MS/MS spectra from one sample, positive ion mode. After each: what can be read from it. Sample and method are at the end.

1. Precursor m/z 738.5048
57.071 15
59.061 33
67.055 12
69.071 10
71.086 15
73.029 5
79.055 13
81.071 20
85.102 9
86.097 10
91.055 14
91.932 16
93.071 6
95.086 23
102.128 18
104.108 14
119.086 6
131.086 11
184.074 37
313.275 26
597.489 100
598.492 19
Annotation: Composition C41H73NO8P+; not identified further. Class: Glycerophospholipids. Estimated probability 0.98. RT 703 s.
Peaks:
  313.275 C19H37O3+
  131.086 C10H11+
  119.086 C9H11+
  104.108 C5H14NO+
  102.128 C6H16N+
  95.086 C7H11+
  93.071 C7H9+
  91.055 C7H7+
  86.097 C5H12N+
  85.102 C6H13+
  81.071 C6H9+
  79.055 C6H7+
  73.029 C3H5O2+
  71.086 C5H11+
  69.071 C5H9+
  67.055 C5H7+
  57.071 C4H9+

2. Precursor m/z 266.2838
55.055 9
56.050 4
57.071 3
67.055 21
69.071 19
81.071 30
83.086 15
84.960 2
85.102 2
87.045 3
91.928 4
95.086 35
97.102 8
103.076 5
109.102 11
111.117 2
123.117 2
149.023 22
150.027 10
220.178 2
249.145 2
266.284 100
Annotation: Likely formula C18H35N ([M+H]+, ion C18H36N+). Estimated probability 0.72. RT 703 s.
Peaks:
  266.284 C18H36N+ precursor
  123.117 C9H15+
  111.117 C8H15+
  109.102 C8H13+
  97.102 C7H13+
  95.086 C7H11+
  85.102 C6H13+
  83.086 C6H11+
  81.071 C6H9+
  69.071 C5H9+
  67.055 C5H7+
  57.071 C4H9+
  56.050 C3H6N+
  55.055 C4H7+
Possible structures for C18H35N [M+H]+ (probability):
  octadeca-9,12-dien-1-amine, CCCCCC=CCC=CCCCCCCCCN: 15%
  none of these: 85%

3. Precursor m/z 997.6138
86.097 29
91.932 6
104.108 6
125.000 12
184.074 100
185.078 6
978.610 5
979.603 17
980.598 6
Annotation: Low-mass fragments fit 104.108 C5H14NO+, 86.097 C5H12N+. RT 705 s.

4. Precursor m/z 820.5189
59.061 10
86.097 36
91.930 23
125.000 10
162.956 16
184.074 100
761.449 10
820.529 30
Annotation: Low-mass fragments fit 86.097 C5H12N+, 59.061 C2H7N2+. RT 705 s.

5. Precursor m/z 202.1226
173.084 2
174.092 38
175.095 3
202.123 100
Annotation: Tentatively 6-ethoxy-2,4-dimethylquinoline, CCOc1ccc2nc(C)cc(C)c2c1 (C13H15NO, [M+H]+). Estimated probability 0.66. RT 706 s.
Peaks:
  202.123 C13H16NO+ precursor
  174.092 C11H12NO+ (loss of C2H4)
Possible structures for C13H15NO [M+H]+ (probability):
  6-ethoxy-2,4-dimethylquinoline, CCOc1ccc2nc(C)cc(C)c2c1: 66%
  none of these: 34%

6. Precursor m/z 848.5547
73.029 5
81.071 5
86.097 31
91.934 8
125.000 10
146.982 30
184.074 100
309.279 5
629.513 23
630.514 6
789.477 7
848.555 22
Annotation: Best ion formula, uncertain: C46H84KNO8P+. Another ion of the same compound would help confirm this. Estimated probability 0.51. RT 707 s.
Peaks:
  848.555 C46H84KNO8P+ precursor
  309.279 C20H37O2+
  86.097 C5H12N+
  81.071 C6H9+
  73.029 C3H5O2+

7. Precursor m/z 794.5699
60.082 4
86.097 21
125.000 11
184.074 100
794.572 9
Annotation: Best ion formula, uncertain: C45H81NO8P+. Estimated probability 0.62. RT 711 s.
Peaks:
  794.572 C45H81NO8P+ precursor
  125.000 C2H6O4P+
  86.097 C5H12N+
  60.082 C3H10N+

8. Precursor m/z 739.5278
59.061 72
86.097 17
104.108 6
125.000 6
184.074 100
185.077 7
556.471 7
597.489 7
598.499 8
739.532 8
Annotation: Low-mass fragments fit 104.108 C5H14NO+, 86.097 C5H12N+, 59.061 C2H7N2+. RT 713 s.

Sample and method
Organism or sample type: Homo sapiens
Mass spectrometer: Q-Exactive
Study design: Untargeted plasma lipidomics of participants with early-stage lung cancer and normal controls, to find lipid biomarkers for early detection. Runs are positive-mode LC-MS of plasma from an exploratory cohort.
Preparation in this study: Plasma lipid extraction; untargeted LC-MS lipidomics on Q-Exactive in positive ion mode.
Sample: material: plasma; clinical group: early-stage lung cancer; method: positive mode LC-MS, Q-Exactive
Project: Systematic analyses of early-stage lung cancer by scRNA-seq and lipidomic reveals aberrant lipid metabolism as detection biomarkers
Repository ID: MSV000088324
